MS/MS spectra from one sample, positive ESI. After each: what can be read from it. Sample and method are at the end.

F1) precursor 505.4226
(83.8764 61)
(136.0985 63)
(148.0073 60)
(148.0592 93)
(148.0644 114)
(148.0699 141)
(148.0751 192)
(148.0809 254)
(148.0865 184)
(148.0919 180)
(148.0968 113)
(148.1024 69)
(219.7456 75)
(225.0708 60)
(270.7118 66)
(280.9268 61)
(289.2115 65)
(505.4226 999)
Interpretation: Not annotated. It comes off at 1138 s.

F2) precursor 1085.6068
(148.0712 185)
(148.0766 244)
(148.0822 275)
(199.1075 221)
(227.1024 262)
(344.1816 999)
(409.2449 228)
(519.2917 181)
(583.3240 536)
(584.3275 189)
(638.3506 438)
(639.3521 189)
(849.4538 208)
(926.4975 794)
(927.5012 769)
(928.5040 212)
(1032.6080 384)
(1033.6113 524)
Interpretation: Unknown. It comes off at 733 s.

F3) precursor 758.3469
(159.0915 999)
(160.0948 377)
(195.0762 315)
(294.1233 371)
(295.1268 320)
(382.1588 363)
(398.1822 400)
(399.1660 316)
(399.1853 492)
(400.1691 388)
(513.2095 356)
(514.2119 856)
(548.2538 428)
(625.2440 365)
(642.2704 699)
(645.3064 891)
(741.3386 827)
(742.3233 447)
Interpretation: Likely formula C34H47N9O11 ([M+H]+, ion C34H48N9O11+). Class: Polypeptides. A better scan would help confirm this. (p = 0.92). It comes off at 361 s.
Candidates for C34H47N9O11 [M+H]+, with the chance of each: 0.19 CC(C)C(NC(=O)C(CCC(N)=O)NC(=O)C(CC(=O)O)NC(=O)C(Cc1c[nH]c2ccccc12)NC(=O)C1CCCN1C(=O)C(N)CC(N)=O)C(=O)O (in silico); 0.81 other
Peak formulas, by exact mass: m/z 159.0915 C10H11N2+; m/z 195.0762 C9H11N2O3+; m/z 294.1233 C17H16N3O2+; m/z 399.1660 C20H23N4O5+; m/z 513.2095 C24H29N6O7+; m/z 514.2119 C19H30N8O9+•; m/z 625.2440 C24H35N9O11+•; m/z 645.3064 C25H43N9O11+•

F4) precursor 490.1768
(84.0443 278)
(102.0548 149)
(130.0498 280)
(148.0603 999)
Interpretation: Likely magnesium adduct ion: MgC17H30N4O11+. (p = 0.56). It comes off at 69 s.

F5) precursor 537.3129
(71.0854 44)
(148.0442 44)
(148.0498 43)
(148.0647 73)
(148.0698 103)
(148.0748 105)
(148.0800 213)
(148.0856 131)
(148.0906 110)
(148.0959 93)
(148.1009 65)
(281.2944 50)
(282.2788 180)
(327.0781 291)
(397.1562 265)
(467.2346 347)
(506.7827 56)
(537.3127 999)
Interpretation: Likely formula C33H45O4P ([M+H]+, ion C33H46O4P+). It comes off at 1116 s.

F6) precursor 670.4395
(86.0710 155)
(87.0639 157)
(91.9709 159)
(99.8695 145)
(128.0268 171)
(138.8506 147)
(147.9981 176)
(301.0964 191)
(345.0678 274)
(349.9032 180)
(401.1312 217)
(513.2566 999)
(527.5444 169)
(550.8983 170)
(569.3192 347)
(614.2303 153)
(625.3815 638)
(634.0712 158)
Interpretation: Precursor loses C2H7N to 625.3815. Small ions: 86.0710 C3H8N3+. It comes off at 1086 s.

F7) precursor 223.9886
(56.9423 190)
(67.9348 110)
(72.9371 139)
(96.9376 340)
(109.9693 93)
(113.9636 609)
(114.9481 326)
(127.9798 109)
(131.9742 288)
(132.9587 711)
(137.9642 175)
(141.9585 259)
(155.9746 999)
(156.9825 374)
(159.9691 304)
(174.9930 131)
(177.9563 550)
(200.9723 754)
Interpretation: Likely inorganic or metal-containing ion. (p = 0.80). It comes off at 1148 s.

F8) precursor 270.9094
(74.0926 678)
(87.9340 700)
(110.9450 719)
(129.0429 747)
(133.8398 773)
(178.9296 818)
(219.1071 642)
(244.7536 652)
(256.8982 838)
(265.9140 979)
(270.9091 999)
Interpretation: Likely inorganic or metal-containing ion. (p = 0.65). It comes off at 766 s.

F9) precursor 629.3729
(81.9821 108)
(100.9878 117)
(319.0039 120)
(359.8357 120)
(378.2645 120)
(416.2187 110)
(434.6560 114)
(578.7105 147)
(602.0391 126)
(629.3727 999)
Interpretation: The ion is C38H55NaO4P+. This ion alone may not settle the call. It comes off at 1113 s.

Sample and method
Instrument: Orbitrap Fusion Lumos
Preparation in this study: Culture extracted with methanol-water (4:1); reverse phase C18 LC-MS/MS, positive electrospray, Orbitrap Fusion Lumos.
Run type: medium control
Material: bacterial culture
Extract: methanol-water (4:1)
Genotype: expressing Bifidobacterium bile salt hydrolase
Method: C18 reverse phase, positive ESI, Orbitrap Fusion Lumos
Strain: BL21(DE3)
Bile acid set: unconjugated (CD)
Dataset: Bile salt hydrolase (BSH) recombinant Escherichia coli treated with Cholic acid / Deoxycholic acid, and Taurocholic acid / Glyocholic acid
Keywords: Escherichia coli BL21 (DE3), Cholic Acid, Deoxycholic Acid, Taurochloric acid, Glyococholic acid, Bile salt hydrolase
